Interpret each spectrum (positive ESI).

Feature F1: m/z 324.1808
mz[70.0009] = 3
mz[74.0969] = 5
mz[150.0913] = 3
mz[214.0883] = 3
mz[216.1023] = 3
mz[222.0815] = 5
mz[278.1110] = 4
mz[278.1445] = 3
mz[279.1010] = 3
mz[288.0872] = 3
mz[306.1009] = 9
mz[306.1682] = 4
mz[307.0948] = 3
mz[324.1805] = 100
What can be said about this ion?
Best ion formula, uncertain: C17H26NO5+. Another ion of the same compound would help confirm this. Retention 63 s.

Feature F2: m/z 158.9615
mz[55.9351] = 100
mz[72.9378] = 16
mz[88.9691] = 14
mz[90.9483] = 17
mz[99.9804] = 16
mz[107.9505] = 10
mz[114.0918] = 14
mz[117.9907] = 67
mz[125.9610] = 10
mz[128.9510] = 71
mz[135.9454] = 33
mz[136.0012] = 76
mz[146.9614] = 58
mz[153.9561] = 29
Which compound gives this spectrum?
Likely inorganic or metal-containing ion. Retention 64 s.

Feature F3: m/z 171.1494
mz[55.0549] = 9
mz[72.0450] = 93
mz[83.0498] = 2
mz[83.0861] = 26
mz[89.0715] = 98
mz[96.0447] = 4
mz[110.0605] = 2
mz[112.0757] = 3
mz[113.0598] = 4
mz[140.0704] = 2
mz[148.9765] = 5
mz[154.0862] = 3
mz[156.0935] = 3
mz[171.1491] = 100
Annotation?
Likely formula C9H18N2O ([M+H]+, ion C9H19N2O+). Retention 65 s.
Ranked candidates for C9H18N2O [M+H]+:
  0.14 3-Cyclohexyl-1,1-dimethylurea, CN(C)C(=O)NC1CCCCC1
  0.86 none of these
Annotated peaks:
  m/z 55.0549 C4H7+
  m/z 72.0450 C3H6NO+ (loss of C6H13N)
  m/z 83.0861 C6H11+ (loss of C3H8N2O)
  m/z 89.0715 C3H9N2O+ (loss of C6H10)
  m/z 171.1491 C9H19N2O+ precursor

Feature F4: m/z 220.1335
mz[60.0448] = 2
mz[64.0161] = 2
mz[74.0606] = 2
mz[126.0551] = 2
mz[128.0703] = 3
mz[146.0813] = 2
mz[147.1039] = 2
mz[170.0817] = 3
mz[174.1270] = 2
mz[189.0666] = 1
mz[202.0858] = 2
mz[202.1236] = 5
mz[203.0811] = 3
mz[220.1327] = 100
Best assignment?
[M+H]+ of C13H17NO2, probably alminoprofen, C=C(C)CNc1ccc(C(C)C(=O)O)cc1. A better scan would help confirm this. Retention 66 s.
Ranked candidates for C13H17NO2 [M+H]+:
  0.73 alminoprofen, C=C(C)CNc1ccc(C(C)C(=O)O)cc1
  0.11 Dihydrosecurinine, O=C1CC2=CCC3CC2(O1)C1CCCCN31
  0.16 none of these
Annotated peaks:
  m/z 60.0448 C2H6NO+
  m/z 74.0606 C3H8NO+
  m/z 126.0551 C6H8NO2+ (loss of C7H10)
  m/z 128.0703 C6H10NO2+ (loss of C7H8)
  m/z 147.1039 C10H13N+•
  m/z 202.1236 C13H16NO+ (loss of H2O)
  m/z 220.1327 C13H18NO2+ precursor

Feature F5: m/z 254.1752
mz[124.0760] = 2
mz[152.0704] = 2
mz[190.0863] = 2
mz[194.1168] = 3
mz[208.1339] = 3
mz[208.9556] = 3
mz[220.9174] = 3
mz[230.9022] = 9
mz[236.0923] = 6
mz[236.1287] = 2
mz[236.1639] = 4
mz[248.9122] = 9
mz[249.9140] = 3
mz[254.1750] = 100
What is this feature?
The ion is C14H24NO3+. Another ion of the same compound would help confirm this. Retention 69 s.

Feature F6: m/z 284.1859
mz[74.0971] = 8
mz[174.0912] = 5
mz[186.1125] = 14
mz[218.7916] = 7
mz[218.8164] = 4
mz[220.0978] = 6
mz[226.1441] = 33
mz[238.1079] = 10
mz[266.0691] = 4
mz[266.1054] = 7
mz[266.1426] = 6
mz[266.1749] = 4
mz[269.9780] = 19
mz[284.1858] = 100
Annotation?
Best ion formula, uncertain: C15H26NO4+. Retention 69 s.

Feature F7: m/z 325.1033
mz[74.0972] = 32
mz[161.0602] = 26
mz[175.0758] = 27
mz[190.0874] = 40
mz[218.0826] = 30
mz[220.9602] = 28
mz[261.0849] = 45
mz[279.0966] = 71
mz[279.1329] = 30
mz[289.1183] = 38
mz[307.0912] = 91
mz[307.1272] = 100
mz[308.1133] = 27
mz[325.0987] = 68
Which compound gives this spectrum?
Best ion formula, uncertain: C14H17N2O7+. A better scan would help confirm this. Retention 71 s.

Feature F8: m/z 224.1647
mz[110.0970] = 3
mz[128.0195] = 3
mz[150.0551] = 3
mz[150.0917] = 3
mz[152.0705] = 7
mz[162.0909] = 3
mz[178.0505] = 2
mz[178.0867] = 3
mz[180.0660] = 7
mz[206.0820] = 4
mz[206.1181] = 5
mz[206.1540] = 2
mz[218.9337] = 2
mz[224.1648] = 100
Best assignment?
Best ion formula, uncertain: C13H22NO2+. A better scan would help confirm this. Retention 73 s.

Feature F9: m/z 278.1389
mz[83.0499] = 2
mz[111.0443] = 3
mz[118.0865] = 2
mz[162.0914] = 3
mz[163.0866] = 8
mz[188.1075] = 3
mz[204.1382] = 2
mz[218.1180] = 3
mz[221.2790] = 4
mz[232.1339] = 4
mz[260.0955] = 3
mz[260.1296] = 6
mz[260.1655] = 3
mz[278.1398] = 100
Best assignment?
Likely formula C15H19NO4 ([M+H]+, ion C15H20NO4+). Retention 74 s.
Annotated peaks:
  m/z 83.0499 C5H7O+
  m/z 111.0443 C6H7O2+
  m/z 118.0865 C5H12NO2+
  m/z 162.0914 C10H12NO+
  m/z 188.1075 C12H14NO+ (loss of C3H6O3)
  m/z 204.1382 C13H18NO+ (loss of C2H2O3)
  m/z 218.1180 C13H16NO2+ (loss of C2H4O2)
  m/z 232.1339 C14H18NO2+ (loss of CH2O2)
  m/z 260.1296 C15H18NO3+ (loss of H2O)
  m/z 278.1398 C15H20NO4+ precursor

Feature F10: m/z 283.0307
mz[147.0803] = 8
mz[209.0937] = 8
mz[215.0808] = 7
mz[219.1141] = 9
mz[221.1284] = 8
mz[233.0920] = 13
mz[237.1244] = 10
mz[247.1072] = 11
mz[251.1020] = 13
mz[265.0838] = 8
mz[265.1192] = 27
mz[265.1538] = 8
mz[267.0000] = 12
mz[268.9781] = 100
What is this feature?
Unassigned. Retention 74 s.

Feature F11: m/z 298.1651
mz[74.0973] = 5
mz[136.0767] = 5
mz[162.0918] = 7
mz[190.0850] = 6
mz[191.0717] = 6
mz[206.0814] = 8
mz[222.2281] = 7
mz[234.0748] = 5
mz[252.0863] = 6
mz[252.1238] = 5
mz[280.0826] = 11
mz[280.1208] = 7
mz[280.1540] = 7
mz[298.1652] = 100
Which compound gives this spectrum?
Best ion formula, uncertain: C15H24NO5+. Retention 75 s.

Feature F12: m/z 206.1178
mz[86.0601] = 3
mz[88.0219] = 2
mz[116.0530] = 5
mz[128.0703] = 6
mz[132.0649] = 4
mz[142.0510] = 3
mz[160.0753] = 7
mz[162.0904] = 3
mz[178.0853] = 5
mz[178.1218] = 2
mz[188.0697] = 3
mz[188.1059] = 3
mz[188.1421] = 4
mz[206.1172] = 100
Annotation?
The ion is C12H16NO2+. A better scan would help confirm this. Retention 75 s.

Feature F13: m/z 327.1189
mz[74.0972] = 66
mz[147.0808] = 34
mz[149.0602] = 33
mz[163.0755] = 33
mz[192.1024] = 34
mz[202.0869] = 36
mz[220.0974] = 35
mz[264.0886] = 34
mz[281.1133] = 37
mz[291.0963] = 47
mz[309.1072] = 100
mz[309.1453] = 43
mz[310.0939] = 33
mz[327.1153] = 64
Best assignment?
Likely formula C14H18N2O7 ([M+H]+, ion C14H19N2O7+). A better scan would help confirm this. Retention 77 s.
Ranked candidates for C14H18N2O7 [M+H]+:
  0.21 Humilixanthin, O=C(O)C1=CC(=CC=NC(CCCO)C(=O)O)CC(C(=O)O)N1
  0.79 none of these
Annotated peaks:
  m/z 74.0972 C4H12N+
  m/z 147.0808 C10H11O+
  m/z 149.0602 C9H9O2+
  m/z 163.0755 C10H11O2+
  m/z 192.1024 C11H14NO2+
  m/z 202.0869 C12H12NO2+
  m/z 220.0974 C12H14NO3+
  m/z 281.1133 C13H17N2O5+ (loss of CH2O2)
  m/z 310.0939 C14H16NO7+ (loss of NH3)

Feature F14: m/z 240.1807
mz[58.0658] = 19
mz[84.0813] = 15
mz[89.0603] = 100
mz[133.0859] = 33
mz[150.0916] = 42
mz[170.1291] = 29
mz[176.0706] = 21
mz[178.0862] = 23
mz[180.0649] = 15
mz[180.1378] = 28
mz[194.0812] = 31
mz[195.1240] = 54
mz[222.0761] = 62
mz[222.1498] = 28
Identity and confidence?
Best ion formula, uncertain: C10H26NO5+. Retention 77 s.

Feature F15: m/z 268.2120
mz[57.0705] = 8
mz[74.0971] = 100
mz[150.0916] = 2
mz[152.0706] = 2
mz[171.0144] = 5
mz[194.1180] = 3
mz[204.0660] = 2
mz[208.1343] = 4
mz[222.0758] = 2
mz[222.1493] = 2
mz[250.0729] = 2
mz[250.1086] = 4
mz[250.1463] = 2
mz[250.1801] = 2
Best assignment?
By mass alone: 74.0971 C4H12N+, 57.0705 C4H9+. Retention 82 s.

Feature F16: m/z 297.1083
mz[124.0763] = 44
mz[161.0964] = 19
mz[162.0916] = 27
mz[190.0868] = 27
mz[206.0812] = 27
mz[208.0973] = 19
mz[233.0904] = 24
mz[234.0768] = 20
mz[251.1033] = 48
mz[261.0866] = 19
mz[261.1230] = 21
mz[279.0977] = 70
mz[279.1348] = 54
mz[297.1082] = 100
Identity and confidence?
Likely formula C13H16N2O6 ([M+H]+, ion C13H17N2O6+). Retention 83 s.
Ranked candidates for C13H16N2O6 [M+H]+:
  0.13 O=C(O)CCCN=CC=C1C=C(C(=O)O)NC(C(=O)O)C1
  0.04 O=C(O)CCC(N=CC=C1C=C(C(=O)O)NCC1)C(=O)O
  0.04 Cc1ncc(CO)c(C=NC(CCC(=O)O)C(=O)O)c1O
  0.79 none of these
Annotated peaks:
  m/z 124.0763 C7H10NO+
  m/z 161.0964 C11H13O+
  m/z 162.0916 C10H12NO+
  m/z 190.0868 C11H12NO2+
  m/z 206.0812 C11H12NO3+ (loss of C2H5NO3)
  m/z 208.0973 C11H14NO3+ (loss of C2H3NO3)
  m/z 234.0768 C12H12NO4+ (loss of CH5NO2)
  m/z 251.1033 C12H15N2O4+ (loss of CH2O2)
  m/z 279.0977 C13H15N2O5+ (loss of H2O)
  m/z 297.1082 C13H17N2O6+ precursor

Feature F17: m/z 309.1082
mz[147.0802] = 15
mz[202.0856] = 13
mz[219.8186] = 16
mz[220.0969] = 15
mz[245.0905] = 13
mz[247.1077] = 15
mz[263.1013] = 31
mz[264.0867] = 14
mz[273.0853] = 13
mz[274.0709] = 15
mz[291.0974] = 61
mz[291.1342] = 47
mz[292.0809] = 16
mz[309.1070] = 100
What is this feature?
Losses from the precursor: H2O to 291.0974, H2O + NH3 to 274.0709, CH3NO to 264.0867. Retention 83 s.

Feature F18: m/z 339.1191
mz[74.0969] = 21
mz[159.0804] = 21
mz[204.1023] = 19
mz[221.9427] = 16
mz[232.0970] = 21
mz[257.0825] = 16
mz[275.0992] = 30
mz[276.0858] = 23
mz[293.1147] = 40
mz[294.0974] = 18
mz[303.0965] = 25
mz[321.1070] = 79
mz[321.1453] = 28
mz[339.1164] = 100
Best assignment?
Losses from the precursor: CH3NO to 294.0974, CH2O2 to 293.1147. By mass alone: 74.0969 C4H12N+. Retention 84 s.

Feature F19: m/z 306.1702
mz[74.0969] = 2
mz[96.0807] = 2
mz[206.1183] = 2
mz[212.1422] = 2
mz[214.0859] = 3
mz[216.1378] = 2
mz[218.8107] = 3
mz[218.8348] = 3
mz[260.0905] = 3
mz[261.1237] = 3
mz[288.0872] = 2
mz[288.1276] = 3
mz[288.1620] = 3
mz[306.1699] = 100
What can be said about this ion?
Best ion formula, uncertain: C17H24NO4+. Retention 85 s.

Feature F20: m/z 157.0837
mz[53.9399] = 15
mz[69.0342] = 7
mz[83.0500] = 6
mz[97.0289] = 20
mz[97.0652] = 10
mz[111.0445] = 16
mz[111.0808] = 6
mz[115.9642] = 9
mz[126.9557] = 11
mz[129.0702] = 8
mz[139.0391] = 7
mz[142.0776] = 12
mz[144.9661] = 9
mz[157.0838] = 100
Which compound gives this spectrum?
By mass alone: 111.0445 C6H7O2+, 97.0289 C5H5O2+. Retention 86 s.

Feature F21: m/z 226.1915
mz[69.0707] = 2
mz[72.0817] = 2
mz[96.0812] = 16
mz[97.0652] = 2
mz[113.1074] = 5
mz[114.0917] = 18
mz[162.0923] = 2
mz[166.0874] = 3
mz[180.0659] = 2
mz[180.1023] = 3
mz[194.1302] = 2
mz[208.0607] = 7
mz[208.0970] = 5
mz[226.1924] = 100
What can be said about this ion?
Likely formula C12H23N3O ([M+H]+, ion C12H24N3O+). A better scan would help confirm this. Retention 86 s.
Annotated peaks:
  m/z 69.0707 C5H9+
  m/z 72.0817 C4H10N+
  m/z 96.0812 C6H10N+
  m/z 97.0652 C6H9O+
  m/z 113.1074 C6H13N2+
  m/z 114.0917 C6H12NO+
  m/z 226.1924 C12H24N3O+ precursor

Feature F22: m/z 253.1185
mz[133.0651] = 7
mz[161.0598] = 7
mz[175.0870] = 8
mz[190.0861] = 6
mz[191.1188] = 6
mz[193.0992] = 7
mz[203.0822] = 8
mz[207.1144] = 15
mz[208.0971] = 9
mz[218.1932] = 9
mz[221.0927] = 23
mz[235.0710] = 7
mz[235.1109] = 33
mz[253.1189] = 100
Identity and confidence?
Likely formula C12H16N2O4 ([M+H]+, ion C12H17N2O4+). Retention 86 s.
Annotated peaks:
  m/z 133.0651 C9H9O+
  m/z 161.0598 C10H9O2+ (loss of C2H8N2O2)
  m/z 175.0870 C10H11N2O+ (loss of C2H6O3)
  m/z 190.0861 C11H12NO2+ (loss of CH5NO2)
  m/z 191.1188 C11H15N2O+ (loss of CH2O3)
  m/z 203.0822 C11H11N2O2+ (loss of CH6O2)
  m/z 207.1144 C11H15N2O2+ (loss of CH2O2)
  m/z 208.0971 C11H14NO3+ (loss of CH3NO)
  m/z 221.0927 C11H13N2O3+ (loss of CH4O)
  m/z 253.1189 C12H17N2O4+ precursor

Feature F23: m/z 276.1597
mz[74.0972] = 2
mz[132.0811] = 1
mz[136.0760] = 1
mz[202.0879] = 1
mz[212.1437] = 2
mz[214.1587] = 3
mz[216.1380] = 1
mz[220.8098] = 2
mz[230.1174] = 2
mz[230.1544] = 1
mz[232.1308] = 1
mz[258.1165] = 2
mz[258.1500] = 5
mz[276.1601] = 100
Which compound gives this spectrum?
Tentatively Annotine, CC12CC34C5CCCN3CC=CC4(O)C1CC5OC2=O (C16H21NO3, [M+H]+). Retention 87 s.
Ranked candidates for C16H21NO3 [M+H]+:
  0.58 Annotine, CC12CC34C5CCCN3CC=CC4(O)C1CC5OC2=O
  0.05 O=C1CC2=C(CCCN3CCC4=CCC(O)CC423)CO1
  0.04 CCCC12C3CCCN1C=CC(=O)C2C1CC3OC1=O
  0.33 none of these
Annotated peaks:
  m/z 74.0972 C4H12N+
  m/z 132.0811 C9H10N+
  m/z 136.0760 C8H10NO+
  m/z 202.0879 C12H12NO2+ (loss of C4H10O)
  m/z 212.1437 C15H18N+ (loss of CH2O2 + H2O)
  m/z 216.1380 C14H18NO+ (loss of C2H4O2)
  m/z 230.1174 C14H16NO2+ (loss of C2H6O)
  m/z 230.1544 C15H20NO+ (loss of CH2O2)
  m/z 258.1500 C16H20NO2+ (loss of H2O)
  m/z 276.1601 C16H22NO3+ precursor

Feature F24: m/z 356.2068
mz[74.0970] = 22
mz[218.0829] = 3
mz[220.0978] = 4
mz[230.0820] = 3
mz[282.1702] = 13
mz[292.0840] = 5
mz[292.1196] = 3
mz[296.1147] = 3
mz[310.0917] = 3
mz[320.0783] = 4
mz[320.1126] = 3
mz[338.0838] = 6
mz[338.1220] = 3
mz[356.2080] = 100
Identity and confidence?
Likely calcium adduct ion: CaC12H34N3O6+. Retention 88 s.

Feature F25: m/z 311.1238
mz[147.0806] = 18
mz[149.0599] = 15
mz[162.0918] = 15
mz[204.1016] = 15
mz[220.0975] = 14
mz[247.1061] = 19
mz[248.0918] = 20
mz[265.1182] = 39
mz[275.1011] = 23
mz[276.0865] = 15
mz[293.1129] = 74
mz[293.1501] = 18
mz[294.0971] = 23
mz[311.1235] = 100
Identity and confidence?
Likely formula C14H18N2O6 ([M+H]+, ion C14H19N2O6+). Retention 89 s.
Annotated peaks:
  m/z 147.0806 C10H11O+
  m/z 149.0599 C9H9O2+
  m/z 162.0918 C10H12NO+
  m/z 204.1016 C12H14NO2+
  m/z 220.0975 C12H14NO3+ (loss of C2H5NO3)
  m/z 248.0918 C13H14NO4+ (loss of CH5NO2)
  m/z 265.1182 C13H17N2O4+ (loss of CH2O2)
  m/z 311.1235 C14H19N2O6+ precursor

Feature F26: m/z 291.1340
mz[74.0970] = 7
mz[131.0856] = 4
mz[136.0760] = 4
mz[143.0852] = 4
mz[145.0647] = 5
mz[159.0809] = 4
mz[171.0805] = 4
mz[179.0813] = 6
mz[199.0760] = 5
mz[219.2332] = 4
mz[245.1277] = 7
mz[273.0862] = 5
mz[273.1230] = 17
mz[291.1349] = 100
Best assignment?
The ion is C15H19N2O4+. Retention 89 s.
Annotated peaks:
  m/z 74.0970 C4H12N+
  m/z 131.0856 C10H11+
  m/z 136.0760 C8H10NO+
  m/z 143.0852 C11H11+
  m/z 145.0647 C10H9O+
  m/z 159.0809 C11H11O+
  m/z 171.0805 C12H11O+
  m/z 179.0813 C9H11N2O2+
  m/z 199.0760 C13H11O2+ (loss of C2H8N2O2)
  m/z 291.1349 C15H19N2O4+ precursor

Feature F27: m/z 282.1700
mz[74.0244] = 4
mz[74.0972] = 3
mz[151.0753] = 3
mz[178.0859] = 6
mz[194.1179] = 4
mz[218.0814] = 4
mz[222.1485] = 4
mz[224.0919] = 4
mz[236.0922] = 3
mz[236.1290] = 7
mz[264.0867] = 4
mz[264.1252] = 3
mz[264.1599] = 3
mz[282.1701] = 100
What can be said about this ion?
Likely formula C15H23NO4 ([M+H]+, ion C15H24NO4+). Retention 90 s.
Annotated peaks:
  m/z 74.0244 C2H4NO2+
  m/z 74.0972 C4H12N+
  m/z 151.0753 C9H11O2+
  m/z 178.0859 C10H12NO2+
  m/z 194.1179 C11H16NO2+ (loss of C4H8O2)
  m/z 222.1485 C13H20NO2+ (loss of C2H4O2)
  m/z 224.0919 C11H14NO4+ (loss of C4H10)
  m/z 236.1290 C13H18NO3+ (loss of C2H6O)
  m/z 264.1599 C15H22NO3+ (loss of H2O)
  m/z 282.1701 C15H24NO4+ precursor

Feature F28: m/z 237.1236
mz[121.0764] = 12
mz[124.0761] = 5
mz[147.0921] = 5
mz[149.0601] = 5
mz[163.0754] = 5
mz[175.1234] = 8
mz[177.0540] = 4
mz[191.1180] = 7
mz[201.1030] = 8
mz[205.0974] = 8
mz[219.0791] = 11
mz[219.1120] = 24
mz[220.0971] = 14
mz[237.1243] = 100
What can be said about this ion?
The ion is C12H17N2O3+. Retention 90 s.
Annotated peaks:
  m/z 121.0764 C7H9N2+
  m/z 124.0761 C7H10NO+
  m/z 147.0921 C9H11N2+ (loss of C3H6O3)
  m/z 149.0601 C9H9O2+ (loss of C3H8N2O)
  m/z 163.0754 C10H11O2+ (loss of C2H6N2O)
  m/z 175.1234 C11H15N2+ (loss of CH2O3)
  m/z 191.1180 C11H15N2O+ (loss of CH2O2)
  m/z 201.1030 C12H13N2O+ (loss of 2 H2O)
  m/z 205.0974 C11H13N2O2+ (loss of CH4O)
  m/z 220.0971 C12H14NO3+ (loss of NH3)
  m/z 237.1243 C12H17N2O3+ precursor

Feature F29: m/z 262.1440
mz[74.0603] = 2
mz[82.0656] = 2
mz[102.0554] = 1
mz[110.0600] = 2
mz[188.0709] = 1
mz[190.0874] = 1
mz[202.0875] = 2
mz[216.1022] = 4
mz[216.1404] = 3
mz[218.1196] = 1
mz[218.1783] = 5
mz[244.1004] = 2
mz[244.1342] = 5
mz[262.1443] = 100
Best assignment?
The ion is C15H20NO3+. Retention 92 s.
Annotated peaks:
  m/z 74.0603 C3H8NO+
  m/z 82.0656 C5H8N+
  m/z 102.0554 C4H8NO2+
  m/z 110.0600 C6H8NO+
  m/z 188.0709 C11H10NO2+ (loss of C4H10O)
  m/z 190.0874 C11H12NO2+ (loss of C4H8O)
  m/z 202.0875 C12H12NO2+ (loss of C3H8O)
  m/z 216.1022 C13H14NO2+ (loss of C2H6O)
  m/z 244.1342 C15H18NO2+ (loss of H2O)
  m/z 262.1443 C15H20NO3+ precursor

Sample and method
Source given for the study: environmental samples
Mass spectrometer: Q Exactive HF
Preparation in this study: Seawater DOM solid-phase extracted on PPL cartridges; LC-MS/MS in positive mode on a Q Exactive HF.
Extract: PPL solid-phase extraction
Method: LC-MS/MS positive mode, Q Exactive HF
Setting: incubation experiment E1
Material: seawater dissolved organic matter
Study: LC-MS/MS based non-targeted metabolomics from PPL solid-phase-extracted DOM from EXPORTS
Tags: DOM, LC-MS/MS
